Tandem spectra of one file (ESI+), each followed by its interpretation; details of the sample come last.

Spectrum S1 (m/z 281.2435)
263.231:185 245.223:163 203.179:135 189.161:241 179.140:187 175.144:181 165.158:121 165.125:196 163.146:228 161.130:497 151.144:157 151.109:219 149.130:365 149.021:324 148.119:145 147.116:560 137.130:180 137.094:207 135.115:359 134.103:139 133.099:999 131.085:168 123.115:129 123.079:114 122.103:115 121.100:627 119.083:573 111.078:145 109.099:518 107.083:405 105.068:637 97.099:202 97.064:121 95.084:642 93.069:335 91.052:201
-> Precursor loses 2 H2O to 245.223. No formula scored well. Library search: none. Elutes at 8.6 min.

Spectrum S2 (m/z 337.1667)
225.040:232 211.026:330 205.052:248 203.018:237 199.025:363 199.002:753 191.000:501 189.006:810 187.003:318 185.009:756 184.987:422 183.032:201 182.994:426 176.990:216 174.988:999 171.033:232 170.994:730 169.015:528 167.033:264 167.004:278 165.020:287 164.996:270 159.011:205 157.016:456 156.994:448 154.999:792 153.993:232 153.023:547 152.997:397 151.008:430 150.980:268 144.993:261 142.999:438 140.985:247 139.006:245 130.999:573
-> Reads as metal adduct ion. Elutes at 8.6 min.

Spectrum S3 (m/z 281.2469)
245.225:541[C18H29+] 203.177:164[C15H23+] 189.165:519 179.181:178 179.144:164 175.148:242 167.141:186 163.148:329[C12H19+] 161.130:708 153.127:180[C10H17O+] 151.110:278[C10H15O+] 150.025:173 149.133:625[C11H17+] 149.024:569 147.115:732[C11H15+] 139.111:177[C9H15O+] 137.129:237 135.116:436[C10H15+] 134.103:164 133.101:958[C10H13+] 127.075:175[C7H11O2+] 123.115:256 123.079:210 121.102:651[C9H13+] 119.085:679[C9H11+] 109.101:628[C8H13+] 109.063:178 107.086:332[C8H11+] 106.075:188 105.070:999[C8H9+] 97.101:410[C7H13+] 97.067:213 95.085:566[C7H11+] 95.049:189[C6H7O+] 93.070:428[C7H9+] 91.056:387
-> Ion formula C18H33O2+; adduct and structure open. Likely class: Fatty Acyls. This scan alone may not settle the call. Elutes at 8.6 min.

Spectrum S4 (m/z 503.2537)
503.259:47[C28H40O6P+ precursor] 451.818:41 448.196:61 447.196:192 425.756:42 395.038:41 392.351:46 391.135:45 369.179:52 339.176:46[C25H23O+] 314.122:189 313.120:999[C15H22O5P+] 284.106:57 283.110:399[C14H20O4P+] 281.899:40 267.080:50[C20H11O+] 259.063:72 258.060:51 257.057:294[C11H14O5P+] 239.048:39 231.077:118[C10H16O4P+] 227.045:560[C10H12O4P+] 225.032:44 208.173:43 177.092:43 176.018:57 175.014:180[C6H8O4P+] 172.122:64 171.116:307[C13H15+] 147.080:90[C10H11O+] 139.005:40 133.065:194[C9H9O+] 129.069:81[C10H9+] 128.055:40 119.085:80[C9H11+] 107.086:41[C8H11+]
-> Tentative composition C28H40O6P+. Elutes at 8.7 min.

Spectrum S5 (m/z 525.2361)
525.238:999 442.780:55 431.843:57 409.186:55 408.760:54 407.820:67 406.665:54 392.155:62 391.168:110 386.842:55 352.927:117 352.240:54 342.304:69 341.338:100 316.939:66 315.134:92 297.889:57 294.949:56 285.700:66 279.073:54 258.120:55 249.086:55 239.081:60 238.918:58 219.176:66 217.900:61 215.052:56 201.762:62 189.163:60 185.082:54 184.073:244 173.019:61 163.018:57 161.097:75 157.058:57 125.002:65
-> No formula scored well. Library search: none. Elutes at 8.7 min.

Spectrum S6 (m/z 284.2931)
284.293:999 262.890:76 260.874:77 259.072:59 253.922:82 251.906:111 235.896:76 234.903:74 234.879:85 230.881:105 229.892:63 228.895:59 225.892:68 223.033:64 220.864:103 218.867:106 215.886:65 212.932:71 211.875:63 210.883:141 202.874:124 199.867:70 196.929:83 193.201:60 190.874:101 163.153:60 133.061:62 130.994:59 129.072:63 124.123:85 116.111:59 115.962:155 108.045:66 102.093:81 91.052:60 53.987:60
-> Tentative composition C18H38NO+. Elutes at 8.9 min.

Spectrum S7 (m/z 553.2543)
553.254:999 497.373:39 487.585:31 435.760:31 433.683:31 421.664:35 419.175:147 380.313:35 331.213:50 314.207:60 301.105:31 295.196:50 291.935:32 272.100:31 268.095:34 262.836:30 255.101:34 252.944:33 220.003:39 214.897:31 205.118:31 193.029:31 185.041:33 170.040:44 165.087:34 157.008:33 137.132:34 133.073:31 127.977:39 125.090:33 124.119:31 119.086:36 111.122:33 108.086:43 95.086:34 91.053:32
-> By mass alone: 137.132 C10H17+, 119.086 C9H11+, 95.086 C7H11+. No formula scored well. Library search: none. Elutes at 9.1 min.

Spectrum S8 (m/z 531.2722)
529.409:153 529.359:127 502.676:109 493.753:159 405.087:113 393.079:189 366.087:127 359.209:159 352.001:117 349.273:107 311.191:113 305.161:165 284.974:117 263.124:280[C13H20NaO4+] 260.161:137 257.893:117 257.829:107 256.134:109 247.201:111[C15H28NaO+] 229.039:107 225.053:149 219.028:125[C11H7O5+] 217.024:109 184.073:113 170.033:123 148.938:125 136.121:119 135.101:109[C6H15O3+] 133.063:185 129.057:161 125.057:123[C5H10NaO2+] 120.085:171 119.085:999[C9H11+] 117.073:117 107.086:207[C8H11+] 104.075:121
-> Tentative composition C24H45NaO9P+. Another ion of the same compound would help confirm this. Elutes at 9.1 min.

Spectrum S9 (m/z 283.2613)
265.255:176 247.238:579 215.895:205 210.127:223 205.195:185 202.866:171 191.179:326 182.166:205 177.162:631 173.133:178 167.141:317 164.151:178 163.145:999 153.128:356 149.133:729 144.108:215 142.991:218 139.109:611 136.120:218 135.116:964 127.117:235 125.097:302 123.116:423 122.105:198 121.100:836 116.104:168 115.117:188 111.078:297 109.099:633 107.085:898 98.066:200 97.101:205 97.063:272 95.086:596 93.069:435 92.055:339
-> Tentative composition C18H35O2+. This scan alone may not settle the call. Some main peaks are unassigned, so the spectrum may be mixed. Elutes at 9.3 min.

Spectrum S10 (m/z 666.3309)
623.419:36 623.283:43 622.996:88 622.277:473 621.995:499 621.404:34 621.276:999[C34H34FN8O3+] 621.012:36 566.219:40 565.211:92[C30H26FN8O3+] 561.352:39 557.992:56 539.968:78 534.521:40 433.132:82 423.080:38 413.955:35 410.188:34 394.952:40 388.916:36 386.204:39 367.129:41 347.251:35 346.822:41 342.291:46 324.165:61 303.803:40 301.068:44 295.179:36 253.120:43 239.031:41 190.103:34 171.020:41[C6H4FN2O3+] 161.087:35 133.080:49 108.962:39
-> Tentative composition C36H41FN9O3+. This scan alone may not settle the call. Elutes at 9.5 min.

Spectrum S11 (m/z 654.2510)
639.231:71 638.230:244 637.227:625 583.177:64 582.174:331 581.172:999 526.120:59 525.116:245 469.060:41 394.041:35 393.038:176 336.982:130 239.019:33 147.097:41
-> Precursor loses NH3 to 637.227. Tentative formulas, best first: C34H39F2N3O6P+ (score 0.09, explains 100%). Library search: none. Elutes at 9.6 min.

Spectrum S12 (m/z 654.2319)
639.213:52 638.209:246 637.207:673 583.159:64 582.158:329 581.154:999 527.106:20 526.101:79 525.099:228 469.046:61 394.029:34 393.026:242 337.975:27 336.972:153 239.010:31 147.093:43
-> Precursor loses NH3 to 637.207. Tentative formulas, best first: C29H37FN3O13+ (score 0.15, explains 94%). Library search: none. Elutes at 9.6 min.

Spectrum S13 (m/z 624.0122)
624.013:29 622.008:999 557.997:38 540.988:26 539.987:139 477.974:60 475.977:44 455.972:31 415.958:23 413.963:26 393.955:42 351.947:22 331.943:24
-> Reads as inorganic or metal-containing ion. Elutes at 9.7 min.

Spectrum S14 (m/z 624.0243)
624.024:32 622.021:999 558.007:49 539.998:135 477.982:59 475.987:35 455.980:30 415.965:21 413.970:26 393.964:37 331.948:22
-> Reads as inorganic or metal-containing ion. This scan alone may not settle the call. Elutes at 9.8 min.

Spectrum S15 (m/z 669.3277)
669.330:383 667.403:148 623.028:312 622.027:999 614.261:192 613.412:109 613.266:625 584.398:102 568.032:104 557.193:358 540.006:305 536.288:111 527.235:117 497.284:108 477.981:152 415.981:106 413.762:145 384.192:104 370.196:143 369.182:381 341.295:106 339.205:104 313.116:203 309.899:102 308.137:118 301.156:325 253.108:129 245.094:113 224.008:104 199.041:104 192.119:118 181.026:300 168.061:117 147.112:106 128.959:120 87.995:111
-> Precursor loses C4H8 to 613.266. By mass alone: 147.112 C6H15N2O2+. No formula scored well. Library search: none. Elutes at 10.0 min.

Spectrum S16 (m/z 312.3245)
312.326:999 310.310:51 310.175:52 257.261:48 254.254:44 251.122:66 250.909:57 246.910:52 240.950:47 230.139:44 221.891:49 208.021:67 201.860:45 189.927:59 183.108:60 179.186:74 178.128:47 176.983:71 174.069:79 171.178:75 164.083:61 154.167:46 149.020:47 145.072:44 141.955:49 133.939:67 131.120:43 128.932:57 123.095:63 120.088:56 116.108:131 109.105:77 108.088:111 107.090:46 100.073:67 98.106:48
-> Tentative composition C20H42NO+. This scan alone may not settle the call. Elutes at 10.0 min.

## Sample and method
Source: Homo sapiens
MS platform: maXis
Preparation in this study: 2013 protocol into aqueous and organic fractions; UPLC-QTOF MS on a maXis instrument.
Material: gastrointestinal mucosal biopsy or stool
Method: organic extract, maXis
Study: Human dataset
Tags: Human, Gastrointestinal tract
